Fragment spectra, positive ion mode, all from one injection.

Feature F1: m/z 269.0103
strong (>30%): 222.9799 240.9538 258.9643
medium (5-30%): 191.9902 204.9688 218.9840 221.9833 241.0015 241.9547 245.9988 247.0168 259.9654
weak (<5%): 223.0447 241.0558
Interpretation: Likely inorganic or metal-containing ion. tR 70 s.

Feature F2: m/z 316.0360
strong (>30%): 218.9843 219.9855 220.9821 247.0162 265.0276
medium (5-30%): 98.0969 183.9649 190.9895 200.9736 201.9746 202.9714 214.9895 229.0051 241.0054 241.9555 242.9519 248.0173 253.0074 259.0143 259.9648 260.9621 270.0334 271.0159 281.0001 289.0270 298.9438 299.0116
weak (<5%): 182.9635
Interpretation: Losses from the precursor: NH3 to 299.0116, CH3NO to 271.0159, C2H5NO2 to 241.0054. By mass alone: 98.0969 C6H12N+. No formula scored well. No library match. tR 71 s.

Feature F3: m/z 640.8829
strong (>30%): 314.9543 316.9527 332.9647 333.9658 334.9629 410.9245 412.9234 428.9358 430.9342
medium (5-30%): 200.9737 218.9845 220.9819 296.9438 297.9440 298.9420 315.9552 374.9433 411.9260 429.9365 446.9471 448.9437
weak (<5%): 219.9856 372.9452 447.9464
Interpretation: Likely inorganic or metal-containing ion. tR 71 s.

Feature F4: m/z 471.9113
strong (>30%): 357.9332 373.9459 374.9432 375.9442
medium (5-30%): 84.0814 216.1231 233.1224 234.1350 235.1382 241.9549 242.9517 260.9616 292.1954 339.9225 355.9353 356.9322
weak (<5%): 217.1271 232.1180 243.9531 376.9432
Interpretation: Likely inorganic or metal-containing ion. tR 71 s.

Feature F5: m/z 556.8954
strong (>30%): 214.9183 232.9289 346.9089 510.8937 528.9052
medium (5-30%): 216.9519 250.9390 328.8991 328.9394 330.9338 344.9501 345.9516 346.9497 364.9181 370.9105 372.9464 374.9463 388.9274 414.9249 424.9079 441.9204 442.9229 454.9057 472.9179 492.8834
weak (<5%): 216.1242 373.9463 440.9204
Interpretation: Likely inorganic or metal-containing ion. tR 72 s.

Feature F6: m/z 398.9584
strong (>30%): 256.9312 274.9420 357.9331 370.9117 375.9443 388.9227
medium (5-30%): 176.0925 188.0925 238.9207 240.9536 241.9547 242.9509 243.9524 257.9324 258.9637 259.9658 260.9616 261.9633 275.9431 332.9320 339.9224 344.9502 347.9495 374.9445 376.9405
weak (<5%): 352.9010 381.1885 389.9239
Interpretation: Likely inorganic or metal-containing ion. tR 72 s.

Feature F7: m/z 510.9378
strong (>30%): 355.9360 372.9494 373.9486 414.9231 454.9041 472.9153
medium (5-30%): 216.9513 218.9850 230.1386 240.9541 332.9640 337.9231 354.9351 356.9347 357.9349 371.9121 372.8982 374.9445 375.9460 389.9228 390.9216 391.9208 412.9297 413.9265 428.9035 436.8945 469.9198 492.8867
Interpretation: Likely inorganic or metal-containing ion. tR 73 s.

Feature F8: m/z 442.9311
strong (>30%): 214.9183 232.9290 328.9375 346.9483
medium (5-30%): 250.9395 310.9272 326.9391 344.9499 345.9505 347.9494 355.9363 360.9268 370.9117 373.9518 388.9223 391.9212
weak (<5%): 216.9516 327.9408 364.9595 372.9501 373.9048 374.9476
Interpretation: Likely inorganic or metal-containing ion. tR 73 s.

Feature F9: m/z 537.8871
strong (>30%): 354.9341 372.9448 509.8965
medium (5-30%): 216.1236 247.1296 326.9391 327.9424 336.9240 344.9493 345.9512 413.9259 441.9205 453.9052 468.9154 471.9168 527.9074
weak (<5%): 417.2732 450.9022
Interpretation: Likely inorganic or metal-containing ion. tR 73 s.

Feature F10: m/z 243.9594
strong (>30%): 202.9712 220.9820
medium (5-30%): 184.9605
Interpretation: Likely inorganic or metal-containing ion. tR 74 s.

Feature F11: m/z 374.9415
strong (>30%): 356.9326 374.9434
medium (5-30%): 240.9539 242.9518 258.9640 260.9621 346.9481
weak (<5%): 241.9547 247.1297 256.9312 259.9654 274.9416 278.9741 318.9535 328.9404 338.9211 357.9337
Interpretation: Likely inorganic or metal-containing ion. tR 75 s.

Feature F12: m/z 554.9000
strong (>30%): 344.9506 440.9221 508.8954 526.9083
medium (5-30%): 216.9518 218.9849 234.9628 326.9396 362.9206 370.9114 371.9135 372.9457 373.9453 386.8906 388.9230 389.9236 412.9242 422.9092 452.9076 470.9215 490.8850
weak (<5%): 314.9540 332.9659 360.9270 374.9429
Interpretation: Likely inorganic or metal-containing ion. tR 75 s.

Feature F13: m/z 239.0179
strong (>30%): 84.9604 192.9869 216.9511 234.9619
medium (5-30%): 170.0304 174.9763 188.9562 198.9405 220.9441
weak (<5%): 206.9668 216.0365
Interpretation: Likely inorganic or metal-containing ion. tR 75 s.

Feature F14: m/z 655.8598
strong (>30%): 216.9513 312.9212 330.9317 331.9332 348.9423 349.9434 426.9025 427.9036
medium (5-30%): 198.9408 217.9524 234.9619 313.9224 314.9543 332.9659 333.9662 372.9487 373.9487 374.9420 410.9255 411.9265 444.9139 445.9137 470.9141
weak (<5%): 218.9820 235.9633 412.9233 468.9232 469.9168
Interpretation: Likely inorganic or metal-containing ion. tR 75 s.

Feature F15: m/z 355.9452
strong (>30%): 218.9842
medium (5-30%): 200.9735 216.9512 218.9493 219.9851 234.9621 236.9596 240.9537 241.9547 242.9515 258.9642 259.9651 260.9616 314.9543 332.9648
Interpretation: Likely inorganic or metal-containing ion. tR 76 s.

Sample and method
Source given for the study: cereal vinegar sediment (food)
Acquired on: Q Exactive HF-X
Preparation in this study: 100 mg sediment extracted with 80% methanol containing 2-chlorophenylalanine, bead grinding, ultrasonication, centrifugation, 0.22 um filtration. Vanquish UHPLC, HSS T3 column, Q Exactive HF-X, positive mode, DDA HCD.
Method: positive mode, HSS T3, Q Exactive HF-X
Material: cereal vinegar sediment
Extract: 80% methanol
Dataset: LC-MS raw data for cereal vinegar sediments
